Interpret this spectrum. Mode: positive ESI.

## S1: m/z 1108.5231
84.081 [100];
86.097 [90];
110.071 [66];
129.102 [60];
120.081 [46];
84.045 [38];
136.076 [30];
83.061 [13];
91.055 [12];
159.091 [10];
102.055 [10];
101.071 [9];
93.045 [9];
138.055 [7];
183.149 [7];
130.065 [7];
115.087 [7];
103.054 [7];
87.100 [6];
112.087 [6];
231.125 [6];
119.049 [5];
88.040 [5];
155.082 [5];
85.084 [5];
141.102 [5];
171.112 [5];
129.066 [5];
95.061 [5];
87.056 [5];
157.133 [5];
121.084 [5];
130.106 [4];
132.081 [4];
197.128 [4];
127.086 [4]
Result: Small ions: 159.091 C10H11N2+, 130.065 C9H8N+, 120.081 C8H10N+, 115.087 C5H11N2O+, 112.087 C5H10N3+, 110.071 C5H8N3+, 103.054 C8H7+, 102.055 C4H8NO2+, 101.071 C4H9N2O+, 93.045 C5H5N2+, 91.055 C7H7+, 88.040 C3H6NO2+, 86.097 C5H12N+, 84.081 C5H10N+, 84.045 C4H6NO+, 83.061 C4H7N2+. Formula: undetermined. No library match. It comes off at 154 s.

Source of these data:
MS platform: Q Exactive Plus
Study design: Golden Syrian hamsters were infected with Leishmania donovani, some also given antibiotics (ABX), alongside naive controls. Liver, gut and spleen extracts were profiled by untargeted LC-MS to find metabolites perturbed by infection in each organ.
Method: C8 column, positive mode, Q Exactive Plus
Run type: blank
Project: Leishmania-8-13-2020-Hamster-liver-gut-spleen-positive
